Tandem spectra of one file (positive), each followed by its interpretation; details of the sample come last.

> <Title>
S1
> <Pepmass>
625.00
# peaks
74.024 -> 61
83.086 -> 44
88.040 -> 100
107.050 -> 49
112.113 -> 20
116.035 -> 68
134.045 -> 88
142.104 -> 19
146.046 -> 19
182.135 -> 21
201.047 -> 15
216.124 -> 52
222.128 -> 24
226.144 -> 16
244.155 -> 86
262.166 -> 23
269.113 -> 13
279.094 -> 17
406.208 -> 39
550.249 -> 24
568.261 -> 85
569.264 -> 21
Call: Reads as inorganic or metal-containing ion. A better scan would help confirm this. (p = 0.78). RT 135 s.

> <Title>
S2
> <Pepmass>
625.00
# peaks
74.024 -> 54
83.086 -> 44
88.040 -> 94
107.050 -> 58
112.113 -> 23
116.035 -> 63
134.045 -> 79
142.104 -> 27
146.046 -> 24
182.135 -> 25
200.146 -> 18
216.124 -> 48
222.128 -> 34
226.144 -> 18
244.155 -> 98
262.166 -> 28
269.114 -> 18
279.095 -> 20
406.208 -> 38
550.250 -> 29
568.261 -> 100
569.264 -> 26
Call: Reads as inorganic or metal-containing ion. A better scan would help confirm this. (p = 0.78). RT 135 s.

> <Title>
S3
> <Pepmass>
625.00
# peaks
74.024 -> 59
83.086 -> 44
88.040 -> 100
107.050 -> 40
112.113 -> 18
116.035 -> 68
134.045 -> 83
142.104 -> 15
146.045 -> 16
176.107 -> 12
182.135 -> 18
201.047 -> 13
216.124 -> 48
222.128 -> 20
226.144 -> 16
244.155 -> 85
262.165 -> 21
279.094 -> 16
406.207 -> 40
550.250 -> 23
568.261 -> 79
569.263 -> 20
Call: Reads as inorganic or metal-containing ion. A better scan would help confirm this. (p = 0.78). RT 134 s.

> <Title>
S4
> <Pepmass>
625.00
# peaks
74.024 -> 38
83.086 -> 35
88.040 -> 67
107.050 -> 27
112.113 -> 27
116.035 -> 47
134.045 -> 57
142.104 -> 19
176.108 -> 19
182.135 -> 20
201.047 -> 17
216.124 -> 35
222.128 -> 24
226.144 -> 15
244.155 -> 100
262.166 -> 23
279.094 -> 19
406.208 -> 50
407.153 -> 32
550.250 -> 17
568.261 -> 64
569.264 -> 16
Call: Reads as inorganic or metal-containing ion. A better scan would help confirm this. (p = 0.78). RT 133 s.

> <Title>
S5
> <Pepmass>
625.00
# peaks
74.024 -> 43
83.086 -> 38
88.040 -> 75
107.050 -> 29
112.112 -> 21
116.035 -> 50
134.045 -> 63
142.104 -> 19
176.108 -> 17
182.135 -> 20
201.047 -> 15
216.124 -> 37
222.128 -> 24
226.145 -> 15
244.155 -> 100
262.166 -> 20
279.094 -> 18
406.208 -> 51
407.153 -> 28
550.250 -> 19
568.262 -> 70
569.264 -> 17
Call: Reads as inorganic or metal-containing ion. A better scan would help confirm this. (p = 0.78). RT 133 s.

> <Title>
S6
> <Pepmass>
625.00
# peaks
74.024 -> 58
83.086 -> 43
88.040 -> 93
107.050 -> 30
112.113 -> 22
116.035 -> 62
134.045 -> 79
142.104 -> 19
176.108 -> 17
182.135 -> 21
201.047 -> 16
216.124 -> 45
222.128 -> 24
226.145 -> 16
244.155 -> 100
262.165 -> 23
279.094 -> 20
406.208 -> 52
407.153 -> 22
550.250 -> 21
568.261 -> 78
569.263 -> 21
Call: Reads as inorganic or metal-containing ion. A better scan would help confirm this. (p = 0.78). RT 134 s.

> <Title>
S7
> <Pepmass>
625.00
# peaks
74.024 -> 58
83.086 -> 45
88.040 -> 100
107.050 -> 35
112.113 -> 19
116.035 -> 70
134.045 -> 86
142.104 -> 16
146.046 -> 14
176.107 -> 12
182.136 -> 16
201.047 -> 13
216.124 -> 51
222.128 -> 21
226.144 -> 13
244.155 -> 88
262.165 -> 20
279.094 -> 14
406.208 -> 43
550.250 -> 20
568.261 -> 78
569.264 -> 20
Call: Reads as inorganic or metal-containing ion. A better scan would help confirm this. (p = 0.78). RT 134 s.

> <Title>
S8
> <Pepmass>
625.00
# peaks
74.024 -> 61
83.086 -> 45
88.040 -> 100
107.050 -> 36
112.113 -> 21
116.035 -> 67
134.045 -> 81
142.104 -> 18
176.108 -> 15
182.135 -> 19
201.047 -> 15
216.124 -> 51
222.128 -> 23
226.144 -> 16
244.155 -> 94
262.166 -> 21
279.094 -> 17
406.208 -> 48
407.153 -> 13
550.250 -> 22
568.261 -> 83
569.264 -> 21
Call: Reads as inorganic or metal-containing ion. A better scan would help confirm this. (p = 0.78). RT 134 s.

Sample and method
Source given for the study: cover crops
Setting: hydroponic
Method: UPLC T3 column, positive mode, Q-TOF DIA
Material: root exudate
Data set: CoverCrop RootExudates LCMS/MS DIA
